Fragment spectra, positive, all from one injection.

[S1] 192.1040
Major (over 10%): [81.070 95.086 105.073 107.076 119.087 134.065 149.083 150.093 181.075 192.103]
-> Small ions: 119.087 C9H11+, 95.086 C7H11+, 81.070 C6H9+. Retention 2.4 min.

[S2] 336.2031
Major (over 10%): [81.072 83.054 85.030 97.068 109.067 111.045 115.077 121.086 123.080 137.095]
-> Best ion formula, uncertain: C15H30NO7+. The call may need more than this one scan. Retention 2.5 min.

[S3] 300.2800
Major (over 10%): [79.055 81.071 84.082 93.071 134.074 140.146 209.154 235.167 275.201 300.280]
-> Small ions: 93.071 C7H9+, 84.082 C5H10N+, 81.071 C6H9+, 79.055 C6H7+. Possible markers: 84.082 (lysine or pipecolate immonium). Retention 2.5 min.

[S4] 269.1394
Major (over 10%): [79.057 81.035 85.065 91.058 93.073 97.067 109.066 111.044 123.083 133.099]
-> Best ion formula, uncertain: C14H21O5+. This scan alone may not settle the call. Some main peaks are unassigned, so the spectrum may be mixed. Retention 2.5 min.

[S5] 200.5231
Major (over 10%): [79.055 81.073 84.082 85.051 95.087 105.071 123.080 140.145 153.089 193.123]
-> Unassigned. Retention 2.5 min.

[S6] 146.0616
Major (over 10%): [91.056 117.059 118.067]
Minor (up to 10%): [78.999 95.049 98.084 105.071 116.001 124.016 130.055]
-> Mass differences fit CO to 118.067. Small ions: 118.067 C8H8N+, 91.056 C7H7+. Possible markers: 91.056 (benzyl or tropylium). Retention 2.5 min.

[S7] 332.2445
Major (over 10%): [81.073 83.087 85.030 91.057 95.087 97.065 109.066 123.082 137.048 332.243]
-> Ion formula C17H34NO5+; adduct and structure open. This scan alone may not settle the call. Retention 2.5 min.

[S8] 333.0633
Major (over 10%): [79.056 85.029 [C4H5O2+] 97.065 [C6H9O+] 109.066 [C7H9O+] 123.079 137.046 138.046 169.090 331.211 333.064 [precursor]]
-> [M+Na]+ of C12H14N4O4S; best candidate, uncertain: Sulfadimethoxine, COc1cc(NS(=O)(=O)c2ccc(N)cc2)nc(OC)n1. Class: Benzene and substituted derivatives. This ion alone may not settle the call. Retention 2.5 min.

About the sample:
Organism: Mus musculus
Acquired on: maXis
This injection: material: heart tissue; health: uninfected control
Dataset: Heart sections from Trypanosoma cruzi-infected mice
